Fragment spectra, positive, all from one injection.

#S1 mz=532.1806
strong (>30%): 162.0545 [C9H8NO2+] 177.0554 207.0655 [C11H11O4+] 259.0966 [C15H15O4+] 287.0532 [C15H11O6+] 335.0925 [C23H13NO2+•] 367.1163 [C21H19O6+ (C5H11NO5 lost)] 385.1300 [C24H19NO4+•]
medium (5-30%): 167.0699 [C9H11O3+] 529.2226
Annotation: Best ion formula, uncertain: C26H30NO11+. Eluted at 172 s.

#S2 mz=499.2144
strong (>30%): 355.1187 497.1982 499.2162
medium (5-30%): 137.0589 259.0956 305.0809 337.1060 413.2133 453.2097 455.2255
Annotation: Losses from the precursor: CH2O2 to 453.2097, C3H2O3 to 413.2133. No confident formula. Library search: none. Eluted at 174 s.

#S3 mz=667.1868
strong (>30%): 361.0909 [C18H17O8+]
medium (5-30%): 177.0536 [C10H9O3+] 205.0868 207.0645 [C11H11O4+] 300.0628 [C16H12O6+•] 328.0575 [C17H12O7+•] 346.0674 [C17H14O8+•] 349.1265 [C18H21O7+] 362.0945 667.1856 [precursor]
Annotation: [M+H]+ of C30H34O17; a weak lead is COc1cc(-c2cc(=O)c3c(O)c(OC)c(OC4OC(COC(=O)CC(C)(O)CC(=O)O)C(O)C(O)C4O)c(OC)c3o2)ccc1O or something close to it. Class: Flavonoids. Eluted at 174 s.
Candidates for C30H34O17 [M+H]+, with the chance of each: 14% Sudachiin B, COc1cc(-c2cc(=O)c3c(O)c(OC)c(O)c(OC)c3o2)ccc1OC1OC(COC(=O)CC(C)(O)COC=O)C(O)C(O)C1O; 9% COc1cc(-c2cc(=O)c3c(O)c(OC)c(O)c(OC)c3o2)ccc1OC1OC(COC(=O)CC(C)(O)CC(=O)O)C(O)C(O)C1O; 6% Sudachiin C, COc1cc(-c2cc(=O)c3c(O)c(OC)c(OC4OC(COC(=O)CC(C)(O)COC=O)C(O)C(O)C4O)c(OC)c3o2)ccc1O; 5% COc1cc(-c2cc(=O)c3c(O)c(OC)c(OC4OC(COC(=O)CC(C)(O)CC(=O)O)C(O)C(O)C4O)c(OC)c3o2)ccc1O; 4% COc1cc(-c2cc(=O)c3c(O)c(OC)c(OC4OC(COC(=O)CC(C)(O)CC(=O)O)C(O)C(O)C4O)cc3o2)cc(OC)c1O (in silico); 62% other

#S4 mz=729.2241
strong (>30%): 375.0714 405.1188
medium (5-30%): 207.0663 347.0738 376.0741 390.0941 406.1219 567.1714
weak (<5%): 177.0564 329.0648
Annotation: C32H41O19+; most likely C32H40O19 as [M+H]+. No structure assigned. Eluted at 182 s.

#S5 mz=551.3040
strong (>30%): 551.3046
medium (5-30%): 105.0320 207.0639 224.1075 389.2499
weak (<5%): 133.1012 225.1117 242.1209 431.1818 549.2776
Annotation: Losses from the precursor: C6H10O5 to 389.2499. Fragments with one fitting formula: 133.1012 C10H13+. No confident formula. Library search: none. Eluted at 182 s.

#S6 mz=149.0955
strong (>30%): 121.1009 [C9H13+ (CO lost)] 149.0942 [precursor]
medium (5-30%): 79.0522 91.0543 [C7H7+ (C3H6O lost)] 93.0678 105.0698 [C8H9+ (C2H4O lost)] 131.0864
weak (<5%): 116.0618 122.1034 133.0760
Annotation: The ion is C10H13O+. A better scan would help confirm this. Eluted at 184 s.
Candidates for C10H14O2 [M+H-H2O]+, with the chance of each: 20% 4-hydroxy-3-methyl-6-propan-2-ylidenecyclohex-2-en-1-one, CC1=CC(=O)C(=C(C)C)CC1O; 5% C=C(C)C1CC(=O)C2(C)OC2C1; 3% 4-hydroxy-2,5,5-trimethylcyclohepta-2,6-dien-1-one, CC1=CC(O)C(C)(C)C=CC1=O; 72% other

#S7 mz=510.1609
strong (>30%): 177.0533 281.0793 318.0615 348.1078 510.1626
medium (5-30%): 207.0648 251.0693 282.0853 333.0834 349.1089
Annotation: Losses from the precursor: C6H10O5 to 348.1078. No confident formula. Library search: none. Eluted at 190 s.

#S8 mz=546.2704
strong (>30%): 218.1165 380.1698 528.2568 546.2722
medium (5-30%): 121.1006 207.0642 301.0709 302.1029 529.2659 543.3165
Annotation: Losses from the precursor: H2O to 528.2568. Fragments with one fitting formula: 121.1006 C9H13+. No confident formula. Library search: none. Eluted at 190 s.

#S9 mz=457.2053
strong (>30%): 177.0545 [C10H9O3+] 191.1427 [C13H19O+]
medium (5-30%): 127.0381 [C6H7O3+] 133.1002 [C10H13+] 147.1158 [C11H15+] 192.1464 211.1685 [C13H23O2+] 229.0851 [C14H13O3+] 371.1690 [C18H27O8+ (C4H6O2 lost)] 457.2038 [precursor]
Annotation: C22H33O10+; most likely C22H32O10 as [M+H]+. No structure assigned. Eluted at 196 s.
Candidates for C22H32O10 [M+H]+, with the chance of each: 15% CC1=CC(=O)CC(C)(C)C1C=CC(C)OC1OC(COC(=O)CC(=O)O)C(O)C(O)C1O (in silico); 85% other

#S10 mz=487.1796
strong (>30%): 145.0276 [C9H5O2+] 177.0544 [C10H9O3+] 259.0963 [C15H15O4+]
medium (5-30%): 127.0387 [C6H7O3+] 163.0748 [C10H11O2+] 181.0844 [C10H13O3+] 201.1637 [C15H21+] 219.1729 [C15H23O+] 229.0857 [C14H13O3+] 325.1271 [C16H21O7+ (C6H10O5 lost)]
Annotation: C22H31O12+; most likely C22H30O12 as [M+H]+. No structure assigned. Eluted at 199 s.

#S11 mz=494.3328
strong (>30%): 145.0284 [C9H5O2+] 177.0542 [C10H9O3+] 494.3330 [precursor]
medium (5-30%): 146.0294 178.0581 265.0834 296.2620 314.2679 [C18H36NO3+ (C6H12O6 lost)] 332.2798 [C18H38NO4+ (C6H10O5 lost)] 333.2831
Annotation: C24H48NO9+; most likely C24H47NO9 as [M+H]+. No structure assigned. Eluted at 200 s.
Candidates for C24H47NO9 [M+H]+, with the chance of each: 12% CC(O)C(CCCCCCCCCC1CCC(O)C(CO)N1)OC1OC(CO)C(O)C(O)C1O (in silico); 4% OCC1NC(CCCCCCCCCCCCCOC2OC(CO)C(O)C(O)C2O)C(O)C1O (in silico); 4% NC(CO)C(CCCCCCCCCCCCCCC(=O)O)OC1OC(CO)C(O)C(O)C1O; 80% other

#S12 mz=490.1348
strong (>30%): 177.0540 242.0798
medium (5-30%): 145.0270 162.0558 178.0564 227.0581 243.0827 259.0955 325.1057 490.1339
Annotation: No confident formula. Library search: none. Eluted at 211 s.

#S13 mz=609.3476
strong (>30%): 121.1004 [C9H13+] 123.1167 [C9H15+] 207.0648 [C11H11O4+] 289.2518 [C20H33O+] 307.2635 [C20H35O2+] 308.2649 323.2585 [C20H35O3+] 325.2749 349.1411 361.0909
Annotation: C29H53O13+; most likely C29H52O13 as [M+H]+. No structure assigned. This ion alone may not settle the call. Eluted at 215 s.

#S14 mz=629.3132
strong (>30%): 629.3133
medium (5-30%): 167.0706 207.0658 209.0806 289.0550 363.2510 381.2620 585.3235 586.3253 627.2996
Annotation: Losses from the precursor: CO2 to 585.3235. Fragments with one fitting formula: 167.0706 C9H11O3+. No confident formula. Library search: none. Eluted at 220 s.

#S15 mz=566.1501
strong (>30%): 301.0700 [C16H13O6+] 318.0970 [C16H16NO6+] 566.1511 [precursor]
medium (5-30%): 257.0671 [C14H11NO4+•] 285.0617 [C15H11NO5+•] 286.0461 [C15H10O6+•] 288.0493 [C14H10NO6+] 302.0724 303.0745 319.1007
Annotation: C25H28NO14+; most likely C25H27NO14 as [M+H]+. No structure assigned. Class: Quinolines and derivatives. Eluted at 222 s.

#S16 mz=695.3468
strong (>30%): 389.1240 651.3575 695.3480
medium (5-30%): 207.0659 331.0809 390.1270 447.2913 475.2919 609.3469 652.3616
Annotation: Losses from the precursor: CO2 to 651.3575, C3H2O3 to 609.3469. No confident formula. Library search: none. Eluted at 228 s.

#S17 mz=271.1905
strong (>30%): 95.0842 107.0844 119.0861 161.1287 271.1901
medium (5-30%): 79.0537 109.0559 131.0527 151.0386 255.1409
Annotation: Best ion formula, uncertain: C15H27O4+. Eluted at 230 s.

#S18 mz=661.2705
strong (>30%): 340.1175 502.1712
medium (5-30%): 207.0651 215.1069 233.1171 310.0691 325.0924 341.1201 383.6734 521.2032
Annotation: The ion is C30H45O16+. A better scan would help confirm this. Eluted at 232 s.

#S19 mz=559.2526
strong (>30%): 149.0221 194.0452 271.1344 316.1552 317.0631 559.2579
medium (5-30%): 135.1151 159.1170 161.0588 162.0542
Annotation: Fragments with one fitting formula: 159.1170 C12H15+. No confident formula. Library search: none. Eluted at 242 s.

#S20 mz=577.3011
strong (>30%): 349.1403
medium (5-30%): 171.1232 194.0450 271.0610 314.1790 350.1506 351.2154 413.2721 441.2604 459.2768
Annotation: No confident formula. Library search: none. Eluted at 249 s.

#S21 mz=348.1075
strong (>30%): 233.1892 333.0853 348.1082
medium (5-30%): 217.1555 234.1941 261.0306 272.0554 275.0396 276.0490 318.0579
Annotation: Best ion formula, uncertain: C17H18NO7+. Eluted at 259 s.

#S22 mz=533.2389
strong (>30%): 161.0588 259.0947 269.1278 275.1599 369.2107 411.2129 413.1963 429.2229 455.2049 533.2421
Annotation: No confident formula. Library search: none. Eluted at 259 s.

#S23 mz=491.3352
strong (>30%): 165.0912 [C10H13O2+] 241.2176
medium (5-30%): 95.0471 123.1151 137.1005 166.0930 229.0851 [C14H13O3+] 259.0992 265.0814 339.2464
Annotation: Best ion formula, uncertain: C29H47O6+. A better scan would help confirm this. Eluted at 271 s.

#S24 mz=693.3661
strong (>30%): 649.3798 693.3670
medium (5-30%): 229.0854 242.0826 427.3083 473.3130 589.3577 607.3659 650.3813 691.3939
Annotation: Losses from the precursor: C3H2O3 to 607.3659. No confident formula. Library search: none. Eluted at 280 s.

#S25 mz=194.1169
strong (>30%): 120.0797 [C8H10N+ (C3H6O2 lost)] 194.1203
medium (5-30%): 121.0837 123.1234 143.0264 150.1290 152.0284 152.9808 170.0370 179.0485
Annotation: C11H16NO2+; most likely C11H15NO2 as [M+H]+. No structure assigned. Eluted at 283 s.
Candidates for C11H15NO2 [M+H]+, with the chance of each: 11% Ethyl L-phenylalanate, CCOC(=O)C(N)Cc1ccccc1; 89% other

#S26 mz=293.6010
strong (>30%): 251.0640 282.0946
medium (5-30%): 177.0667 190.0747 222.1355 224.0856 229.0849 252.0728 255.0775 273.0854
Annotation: No confident formula. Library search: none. Eluted at 289 s.

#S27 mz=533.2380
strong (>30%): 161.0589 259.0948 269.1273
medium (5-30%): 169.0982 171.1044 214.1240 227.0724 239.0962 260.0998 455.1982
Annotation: Best ion formula, uncertain: C28H37O10+. A better scan would help confirm this. Eluted at 301 s.

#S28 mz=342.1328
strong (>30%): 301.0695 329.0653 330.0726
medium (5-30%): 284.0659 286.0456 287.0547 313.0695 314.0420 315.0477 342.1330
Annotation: The ion is C19H20NO5+. A better scan would help confirm this. Some main peaks are unassigned, so the spectrum may be mixed. Eluted at 303 s.

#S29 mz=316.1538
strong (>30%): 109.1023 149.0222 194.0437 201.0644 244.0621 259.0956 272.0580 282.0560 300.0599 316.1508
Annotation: Best ion formula, uncertain: C18H22NO4+. Eluted at 307 s.

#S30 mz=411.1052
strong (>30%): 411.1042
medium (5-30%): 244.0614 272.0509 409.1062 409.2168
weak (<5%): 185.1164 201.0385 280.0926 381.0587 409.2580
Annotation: Best ion formula, uncertain: C20H20NaO8+. Eluted at 321 s.

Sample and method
Source: Citrus sinensis
Acquired on: maXis 4G
Preparation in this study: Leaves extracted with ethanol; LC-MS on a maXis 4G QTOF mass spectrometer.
Method: maXis 4G LC-MS
Extract: ethanol
Material: leaf
Project: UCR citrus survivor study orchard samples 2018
